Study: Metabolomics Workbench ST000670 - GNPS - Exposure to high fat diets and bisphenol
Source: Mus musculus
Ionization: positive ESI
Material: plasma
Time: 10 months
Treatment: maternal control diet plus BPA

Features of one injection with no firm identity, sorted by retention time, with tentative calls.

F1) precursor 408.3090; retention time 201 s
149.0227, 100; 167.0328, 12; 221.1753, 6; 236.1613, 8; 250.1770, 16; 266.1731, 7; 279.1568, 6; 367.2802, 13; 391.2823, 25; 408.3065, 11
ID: C24H42NO4+; most likely C24H38O4 as [M+NH4]+. No structure assigned. Class: Benzene and substituted derivatives. Estimated probability 0.85.
Peak formulas, by exact mass: 149.0227 C8H5O3+; 221.1753 C11H25O4+ loss of C13H17N; 391.2823 C24H39O4+ loss of NH3
Chance of each structure for C24H38O4 [M+NH4]+: Bis(2-ethylhexyl) terephthalate, CCCCC(CC)COC(=O)c1ccc(C(=O)OCC(CC)CCCC)cc1 30%; bis(2-ethylhexyl) benzene-1,3-dicarboxylate, CCCCC(CC)COC(=O)c1cccc(C(=O)OCC(CC)CCCC)c1 9%; dioctyl benzene-1,4-dicarboxylate, CCCCCCCCOC(=O)c1ccc(C(=O)OCCCCCCCC)cc1 6%; bis(6-methylheptyl) benzene-1,3-dicarboxylate, CC(C)CCCCCOC(=O)c1cccc(C(=O)OCCCCCC(C)C)c1 4%; dioctyl benzene-1,3-dicarboxylate, CCCCCCCCOC(=O)c1cccc(C(=O)OCCCCCCCC)c1 4%; other 47%

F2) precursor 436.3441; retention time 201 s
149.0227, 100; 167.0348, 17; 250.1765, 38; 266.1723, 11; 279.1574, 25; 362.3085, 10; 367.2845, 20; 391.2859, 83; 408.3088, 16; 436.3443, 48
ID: Best ion formula, uncertain: C26H46NO4+. Class: Benzene and substituted derivatives. Estimated probability 0.66.
Peak formulas, by exact mass: 149.0227 C8H5O3+; 167.0348 C8H7O4+; 362.3085 C23H40NO2+ loss of C3H6O2; 367.2845 C22H39O4+ loss of C4H7N; 391.2859 C24H39O4+ loss of C2H7N; 408.3088 C24H42NO4+ loss of C2H4; 436.3443 precursor

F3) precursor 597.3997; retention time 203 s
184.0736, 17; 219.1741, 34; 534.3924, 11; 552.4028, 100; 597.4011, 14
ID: Candidate ion formulas, none certain: C33H57O9+, score 0.28. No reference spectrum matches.

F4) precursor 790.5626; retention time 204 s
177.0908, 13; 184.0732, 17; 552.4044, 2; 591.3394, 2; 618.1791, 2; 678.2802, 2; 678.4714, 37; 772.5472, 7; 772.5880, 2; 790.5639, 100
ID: Best ion formula, uncertain: C42H81NO10P+. This scan alone may not settle the call. Estimated probability 0.64.
Peak formulas, by exact mass: 177.0908 C11H13O2+; 184.0732 C5H15NO4P+; 552.4044 C28H59NO7P+; 678.4714 C35H69NO9P+ loss of C7H12O; 772.5472 C42H79NO9P+ loss of H2O; 790.5639 precursor

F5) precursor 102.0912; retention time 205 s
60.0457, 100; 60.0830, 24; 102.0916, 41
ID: Best ion formula, uncertain: C5H12NO+.

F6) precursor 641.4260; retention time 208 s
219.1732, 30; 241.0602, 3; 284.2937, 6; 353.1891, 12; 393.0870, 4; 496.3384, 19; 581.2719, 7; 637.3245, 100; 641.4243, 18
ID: Best ion formula, uncertain: C32H63N2NaO7P+. This ion alone may not settle the call. Much of the strong signal is not assigned to this ion.

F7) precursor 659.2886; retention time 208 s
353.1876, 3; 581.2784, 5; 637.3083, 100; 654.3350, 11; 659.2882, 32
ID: Best ion formula, uncertain: C33H50NaO8P2+. Much of the strong signal is not assigned to this ion.

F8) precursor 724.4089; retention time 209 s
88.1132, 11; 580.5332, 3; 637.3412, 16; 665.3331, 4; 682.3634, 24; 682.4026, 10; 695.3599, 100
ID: Neutral losses: C3H6 to 682.3634. Small ions: 88.1132 C5H14N+. Formula: undetermined. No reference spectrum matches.

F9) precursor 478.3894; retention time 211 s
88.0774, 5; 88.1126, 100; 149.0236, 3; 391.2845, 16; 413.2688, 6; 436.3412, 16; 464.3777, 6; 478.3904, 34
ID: Best ion formula, uncertain: C29H52NO4+. This scan alone may not settle the call. Estimated probability 0.86.
Peak formulas, by exact mass: 88.1126 C5H14N+; 391.2845 C24H39O4+ loss of C5H13N; 436.3412 C26H46NO4+ loss of C3H6; 478.3904 precursor

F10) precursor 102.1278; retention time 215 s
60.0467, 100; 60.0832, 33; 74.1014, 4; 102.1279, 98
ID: Best ion formula, uncertain: C6H16N+.

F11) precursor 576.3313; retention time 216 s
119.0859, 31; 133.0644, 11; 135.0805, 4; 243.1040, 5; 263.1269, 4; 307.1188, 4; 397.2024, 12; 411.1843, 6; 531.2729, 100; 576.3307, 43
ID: Neutral losses: C2H7N to 531.2729. Small ions: 119.0859 C9H11+. Formula: undetermined. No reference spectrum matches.

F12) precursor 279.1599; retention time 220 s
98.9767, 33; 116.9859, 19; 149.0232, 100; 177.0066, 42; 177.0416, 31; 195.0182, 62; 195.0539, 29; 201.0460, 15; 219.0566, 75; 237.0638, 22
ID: C16H23O4+; most likely C16H22O4 as [M+H]+. No structure assigned. Much of the strong signal is not assigned to this ion.

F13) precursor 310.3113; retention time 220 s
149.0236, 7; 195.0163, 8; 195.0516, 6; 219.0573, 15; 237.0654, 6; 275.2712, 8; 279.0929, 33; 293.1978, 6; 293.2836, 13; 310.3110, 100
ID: Best ion formula, uncertain: C20H40NO+.

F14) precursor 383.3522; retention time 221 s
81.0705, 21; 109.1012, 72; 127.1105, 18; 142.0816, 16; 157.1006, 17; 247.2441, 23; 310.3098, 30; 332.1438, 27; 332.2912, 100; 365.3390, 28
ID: Best ion formula, uncertain: C24H47O3+.

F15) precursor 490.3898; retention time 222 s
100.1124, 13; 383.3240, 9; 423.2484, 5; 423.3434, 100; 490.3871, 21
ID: Best ion formula, uncertain: C30H52NO4+. This scan alone may not settle the call.

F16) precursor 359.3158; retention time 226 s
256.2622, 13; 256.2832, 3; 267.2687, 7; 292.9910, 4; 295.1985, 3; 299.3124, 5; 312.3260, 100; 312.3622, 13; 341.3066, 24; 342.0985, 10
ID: The ion is C21H43O4+. This scan alone may not settle the call. Much of the strong signal is not assigned to this ion.

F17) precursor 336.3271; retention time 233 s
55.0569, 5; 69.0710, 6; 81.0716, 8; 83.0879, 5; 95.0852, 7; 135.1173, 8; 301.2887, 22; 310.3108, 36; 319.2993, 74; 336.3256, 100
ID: Best ion formula, uncertain: C22H42NO+. This scan alone may not settle the call. Estimated probability 0.89.
Peak formulas, by exact mass: 69.0710 C5H9+; 95.0852 C7H11+; 135.1173 C10H15+; 301.2887 C22H37+ loss of H2O + NH3; 310.3108 C20H40NO+ loss of C2H2; 319.2993 C22H39O+ loss of NH3; 336.3256 precursor

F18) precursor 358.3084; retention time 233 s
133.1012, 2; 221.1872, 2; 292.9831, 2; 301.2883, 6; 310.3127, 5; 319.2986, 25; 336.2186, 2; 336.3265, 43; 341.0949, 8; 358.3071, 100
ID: The ion is C22H41NNaO+. This ion alone may not settle the call.

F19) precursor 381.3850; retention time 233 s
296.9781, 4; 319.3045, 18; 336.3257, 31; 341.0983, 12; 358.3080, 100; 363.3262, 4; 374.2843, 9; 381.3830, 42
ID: The ion is C24H49N2O+. This scan alone may not settle the call. Much of the strong signal is not assigned to this ion.

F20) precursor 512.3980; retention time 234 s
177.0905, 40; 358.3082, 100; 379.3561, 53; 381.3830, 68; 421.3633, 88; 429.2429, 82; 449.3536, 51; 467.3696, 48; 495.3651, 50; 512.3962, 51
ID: Best ion formula, uncertain: C29H54NO6+. This scan alone may not settle the call.

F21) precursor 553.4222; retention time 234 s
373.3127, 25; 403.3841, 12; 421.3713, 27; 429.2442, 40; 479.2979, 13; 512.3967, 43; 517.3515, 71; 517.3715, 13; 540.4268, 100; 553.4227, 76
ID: Best ion formula, uncertain: C31H57N2O6+. This ion alone may not settle the call. Much of the strong signal is not assigned to this ion.

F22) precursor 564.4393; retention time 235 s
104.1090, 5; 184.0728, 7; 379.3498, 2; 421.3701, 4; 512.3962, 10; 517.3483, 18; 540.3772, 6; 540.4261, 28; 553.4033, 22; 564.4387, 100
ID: Best ion formula, uncertain: C30H63NO6P+.

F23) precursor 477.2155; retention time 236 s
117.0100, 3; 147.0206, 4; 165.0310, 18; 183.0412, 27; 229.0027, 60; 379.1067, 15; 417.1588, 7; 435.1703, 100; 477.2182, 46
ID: Best ion formula, uncertain: C22H39O7P2+. Class: Benzene and substituted derivatives. Estimated probability 0.74.
Peak formulas, by exact mass: 147.0206 C5H8O3P+; 165.0310 C5H10O4P+; 229.0027 C5H11O6P2+; 379.1067 C15H25O7P2+ loss of C7H14; 417.1588 C19H31O6P2+ loss of C3H8O; 435.1703 C19H33O7P2+ loss of C3H6; 477.2182 precursor

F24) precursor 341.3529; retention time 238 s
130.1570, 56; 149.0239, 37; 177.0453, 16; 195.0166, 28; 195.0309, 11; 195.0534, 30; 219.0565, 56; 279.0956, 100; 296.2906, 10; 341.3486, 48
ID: The ion is C21H45N2O+. This scan alone may not settle the call. Much of the strong signal is not assigned to this ion.

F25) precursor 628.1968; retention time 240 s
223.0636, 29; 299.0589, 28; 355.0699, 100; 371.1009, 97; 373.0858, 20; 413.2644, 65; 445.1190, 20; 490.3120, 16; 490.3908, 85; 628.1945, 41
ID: Reads as siloxane background ion. This scan alone may not settle the call. Estimated probability 0.93.

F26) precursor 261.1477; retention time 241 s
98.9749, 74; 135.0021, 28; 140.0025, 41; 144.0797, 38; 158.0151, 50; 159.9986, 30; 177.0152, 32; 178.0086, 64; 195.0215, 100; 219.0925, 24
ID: Best ion formula, uncertain: C16H21O3+. This ion alone may not settle the call. Much of the strong signal is not assigned to this ion.

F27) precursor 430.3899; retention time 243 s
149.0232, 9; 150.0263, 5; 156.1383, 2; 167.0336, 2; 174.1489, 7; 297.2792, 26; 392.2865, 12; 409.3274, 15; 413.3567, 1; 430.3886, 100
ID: The ion is C25H52NO4+. This scan alone may not settle the call.

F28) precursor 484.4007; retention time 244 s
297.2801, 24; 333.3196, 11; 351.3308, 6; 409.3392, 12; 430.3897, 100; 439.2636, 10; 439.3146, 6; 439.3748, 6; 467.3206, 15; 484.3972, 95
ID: Candidate ion formulas, none certain: C28H54NO5+, score 0.19. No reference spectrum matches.

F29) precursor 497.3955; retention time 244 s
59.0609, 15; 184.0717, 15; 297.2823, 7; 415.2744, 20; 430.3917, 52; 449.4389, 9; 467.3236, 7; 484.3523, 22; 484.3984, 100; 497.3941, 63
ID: The ion is C28H53N2O5+. This ion alone may not settle the call.

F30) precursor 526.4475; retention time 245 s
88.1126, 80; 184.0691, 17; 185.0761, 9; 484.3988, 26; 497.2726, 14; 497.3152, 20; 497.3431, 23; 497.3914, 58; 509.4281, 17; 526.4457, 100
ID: Neutral losses: C3H6 to 484.3988. Small ions: 88.1126 C5H14N+. Formula: undetermined. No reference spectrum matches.
